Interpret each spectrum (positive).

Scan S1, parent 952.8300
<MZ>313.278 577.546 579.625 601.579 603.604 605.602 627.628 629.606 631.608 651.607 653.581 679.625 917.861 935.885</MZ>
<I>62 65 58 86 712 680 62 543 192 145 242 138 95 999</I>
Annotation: Ion formula probably C61H110NO6+. Elutes at 1696 s.

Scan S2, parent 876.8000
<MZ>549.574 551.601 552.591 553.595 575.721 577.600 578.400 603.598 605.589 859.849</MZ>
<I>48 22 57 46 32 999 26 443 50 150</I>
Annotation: Ion formula probably C55H106NO6+. This scan alone may not settle the call. Elutes at 1687 s.

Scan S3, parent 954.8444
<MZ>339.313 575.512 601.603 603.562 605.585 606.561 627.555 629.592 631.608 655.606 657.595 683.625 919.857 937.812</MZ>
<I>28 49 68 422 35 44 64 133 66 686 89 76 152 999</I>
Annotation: Peaks explained: 627.555 C38H75O6+, 606.561 C42H72NO+. Ion formula probably C61H112NO6+. Elutes at 1700 s.

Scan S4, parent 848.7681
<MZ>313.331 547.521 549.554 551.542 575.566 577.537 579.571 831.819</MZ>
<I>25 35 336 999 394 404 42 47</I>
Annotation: The ion is C53H102NO6+. This scan alone may not settle the call. Confidence 0.97. Elutes at 1681 s.

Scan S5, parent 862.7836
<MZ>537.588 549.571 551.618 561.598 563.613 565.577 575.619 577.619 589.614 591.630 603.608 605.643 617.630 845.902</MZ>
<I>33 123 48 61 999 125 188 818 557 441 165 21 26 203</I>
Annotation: Fragment formulas: 603.608 C41H79O2+, 563.613 C39H79O+, 561.598 C39H77O+. Ion formula probably C54H104NO6+. Confidence 0.76. Elutes at 1683 s.

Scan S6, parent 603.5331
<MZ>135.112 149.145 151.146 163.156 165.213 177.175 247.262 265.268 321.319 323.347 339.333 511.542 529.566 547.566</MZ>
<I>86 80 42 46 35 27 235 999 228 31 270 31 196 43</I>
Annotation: Ion formula probably C39H71O4+. Some main peaks are unassigned, so the spectrum may be mixed. Elutes at 1691 s.

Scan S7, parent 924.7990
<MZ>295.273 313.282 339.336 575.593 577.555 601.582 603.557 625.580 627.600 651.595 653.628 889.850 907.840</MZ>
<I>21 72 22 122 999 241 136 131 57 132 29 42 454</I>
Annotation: Assigned ions: 603.557 C36H75O6+, 577.555 C38H73O3+. Ion formula probably C59H106NO6+. Elutes at 1671 s.

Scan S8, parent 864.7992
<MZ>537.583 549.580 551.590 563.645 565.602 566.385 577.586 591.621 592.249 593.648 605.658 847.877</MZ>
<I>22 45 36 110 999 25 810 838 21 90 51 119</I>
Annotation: Ion formula probably C54H106NO6+. This scan alone may not settle the call. Elutes at 1704 s.

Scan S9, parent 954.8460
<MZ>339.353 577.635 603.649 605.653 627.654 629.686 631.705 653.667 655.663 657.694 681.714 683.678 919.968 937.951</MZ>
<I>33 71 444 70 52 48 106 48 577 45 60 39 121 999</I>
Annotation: The ion is C61H112NO6+. This scan alone may not settle the call. Elutes at 1708 s.

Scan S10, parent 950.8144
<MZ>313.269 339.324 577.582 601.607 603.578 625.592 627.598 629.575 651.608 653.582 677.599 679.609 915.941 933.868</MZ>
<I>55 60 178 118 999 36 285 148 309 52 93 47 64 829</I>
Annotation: Ion formula probably C61H108NO6+. Elutes at 1669 s.

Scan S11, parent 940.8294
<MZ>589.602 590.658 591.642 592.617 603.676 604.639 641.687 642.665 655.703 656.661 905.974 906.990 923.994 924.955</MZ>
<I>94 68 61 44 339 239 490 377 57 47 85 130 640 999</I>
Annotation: Ion formula probably C60H110NO6+. This scan alone may not settle the call. Some main peaks are unassigned, so the spectrum may be mixed. Elutes at 1688 s.

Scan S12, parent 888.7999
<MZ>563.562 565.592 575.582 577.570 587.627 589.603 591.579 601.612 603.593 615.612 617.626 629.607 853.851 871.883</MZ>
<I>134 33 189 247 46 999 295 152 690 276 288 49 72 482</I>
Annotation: The ion is C56H106NO6+. This scan alone may not settle the call. Elutes at 1685 s.

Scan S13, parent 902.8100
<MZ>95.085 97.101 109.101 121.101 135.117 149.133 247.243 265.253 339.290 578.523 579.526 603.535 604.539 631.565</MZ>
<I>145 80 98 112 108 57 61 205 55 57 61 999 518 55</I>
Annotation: Main product ions: 603.535 C39H71O4+, 265.253 C18H33O+, 95.085 C7H11+. Ion formula probably C57H108NO6+. Elutes at 1686 s.

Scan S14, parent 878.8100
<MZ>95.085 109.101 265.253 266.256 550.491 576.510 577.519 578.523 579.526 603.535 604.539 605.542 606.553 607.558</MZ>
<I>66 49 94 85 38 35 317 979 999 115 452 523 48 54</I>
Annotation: The ion is C55H106NO6+. The selected precursor is its M+2 isotope peak. Elutes at 1690 s.

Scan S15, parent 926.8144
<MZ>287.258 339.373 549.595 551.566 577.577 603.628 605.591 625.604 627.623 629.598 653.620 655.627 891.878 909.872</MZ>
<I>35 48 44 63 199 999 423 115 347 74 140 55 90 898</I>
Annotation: Ion formula probably C59H108NO6+. Elutes at 1689 s.

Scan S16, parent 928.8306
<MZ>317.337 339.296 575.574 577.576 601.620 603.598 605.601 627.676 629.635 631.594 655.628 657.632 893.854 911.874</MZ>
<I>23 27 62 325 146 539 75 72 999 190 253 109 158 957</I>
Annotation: Ion formula probably C59H110NO6+. Elutes at 1702 s.

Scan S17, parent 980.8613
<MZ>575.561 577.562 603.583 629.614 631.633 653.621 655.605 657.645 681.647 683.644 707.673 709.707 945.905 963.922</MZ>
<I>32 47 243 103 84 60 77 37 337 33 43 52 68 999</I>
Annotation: Fragments: 709.707 C46H93O4+, 707.673 C49H87O2+, 655.605 C44H79O3+, 653.621 C45H81O2+. Ion formula probably C63H114NO6+. Some main peaks are unassigned, so the spectrum may be mixed. Elutes at 1708 s.

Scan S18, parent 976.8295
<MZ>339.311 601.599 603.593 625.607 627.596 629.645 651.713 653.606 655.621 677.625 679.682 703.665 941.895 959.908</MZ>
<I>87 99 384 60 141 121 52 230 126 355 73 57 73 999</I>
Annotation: Fragment formulas: 677.625 C47H81O2+, 655.621 C41H83O5+, 653.606 C41H81O5+. Ion formula probably C63H110NO6+. Likely class: Glycerolipids. Confidence 0.77. Elutes at 1667 s.

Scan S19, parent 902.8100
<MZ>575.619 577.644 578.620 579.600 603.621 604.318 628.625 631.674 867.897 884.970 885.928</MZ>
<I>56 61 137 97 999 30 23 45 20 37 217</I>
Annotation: Ion formula probably C57H108NO6+. Elutes at 1687 s.

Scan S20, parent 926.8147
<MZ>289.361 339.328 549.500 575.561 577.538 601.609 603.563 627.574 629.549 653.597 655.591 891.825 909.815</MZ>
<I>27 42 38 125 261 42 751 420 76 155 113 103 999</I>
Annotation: The ion is C59H108NO6+. This scan alone may not settle the call. Elutes at 1681 s.

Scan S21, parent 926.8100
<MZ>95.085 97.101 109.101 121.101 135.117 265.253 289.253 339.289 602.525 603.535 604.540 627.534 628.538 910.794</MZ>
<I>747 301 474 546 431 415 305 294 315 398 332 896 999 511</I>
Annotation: Fragment formulas: 627.534 C41H71O4+, 121.101 C9H13+, 95.085 C7H11+. The ion is C59H108NO6+. Likely class: Glycerolipids. Confidence 0.93. Elutes at 1671 s.

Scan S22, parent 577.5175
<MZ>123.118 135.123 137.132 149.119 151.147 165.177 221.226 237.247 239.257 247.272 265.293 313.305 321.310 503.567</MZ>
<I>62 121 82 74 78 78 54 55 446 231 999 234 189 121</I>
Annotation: Ion formula probably C37H69O4+. This scan alone may not settle the call. Some main peaks are unassigned, so the spectrum may be mixed. Elutes at 1692 s.

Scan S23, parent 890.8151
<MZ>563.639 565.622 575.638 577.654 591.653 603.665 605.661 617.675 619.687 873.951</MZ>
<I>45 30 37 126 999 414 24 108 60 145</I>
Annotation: The ion is C56H108NO6+. This scan alone may not settle the call. Elutes at 1703 s.

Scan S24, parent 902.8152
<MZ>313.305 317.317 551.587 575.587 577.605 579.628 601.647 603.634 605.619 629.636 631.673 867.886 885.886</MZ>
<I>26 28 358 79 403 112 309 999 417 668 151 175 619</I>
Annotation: Ion formula probably C57H108NO6+. Elutes at 1706 s.

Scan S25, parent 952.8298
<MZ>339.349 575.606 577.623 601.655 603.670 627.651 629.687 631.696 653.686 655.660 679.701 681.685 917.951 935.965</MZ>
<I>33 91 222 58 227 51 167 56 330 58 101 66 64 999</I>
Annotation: Ion formula probably C61H110NO6+. Elutes at 1685 s.

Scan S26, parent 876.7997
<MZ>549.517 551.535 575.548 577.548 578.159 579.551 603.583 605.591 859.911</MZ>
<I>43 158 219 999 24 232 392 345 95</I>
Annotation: The ion is C55H106NO6+. This scan alone may not settle the call. Elutes at 1706 s.

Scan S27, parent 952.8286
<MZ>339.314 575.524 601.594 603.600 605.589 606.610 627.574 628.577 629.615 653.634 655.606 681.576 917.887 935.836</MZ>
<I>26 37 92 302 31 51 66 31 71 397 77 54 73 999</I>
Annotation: Ion formula probably C61H110NO6+. This scan alone may not settle the call. Elutes at 1677 s.

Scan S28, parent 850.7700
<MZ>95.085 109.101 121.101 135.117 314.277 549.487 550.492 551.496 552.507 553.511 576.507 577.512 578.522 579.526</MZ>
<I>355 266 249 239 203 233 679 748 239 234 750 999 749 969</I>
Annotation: Low-mass fragments fit 135.117 C10H15+, 121.101 C9H13+, 109.101 C8H13+, 95.085 C7H11+. Elutes at 1673 s.

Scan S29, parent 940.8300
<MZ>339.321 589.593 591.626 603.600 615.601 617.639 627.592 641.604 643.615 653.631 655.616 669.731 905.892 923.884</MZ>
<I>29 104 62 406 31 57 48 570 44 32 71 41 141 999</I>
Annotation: Ion formula probably C60H110NO6+. This scan alone may not settle the call. Some main peaks are unassigned, so the spectrum may be mixed. Elutes at 1690 s.

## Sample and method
Organism or sample type: Homo sapiens
MS platform: LTQ Orbitrap Velos
Method: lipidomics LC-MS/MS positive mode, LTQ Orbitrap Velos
Extract: chloroform/methanol lipid phase (MPLEx)
Time: 8 h
Treatment: Ebola virus infection
Material: hepatocarcinoma cell line cells
Project: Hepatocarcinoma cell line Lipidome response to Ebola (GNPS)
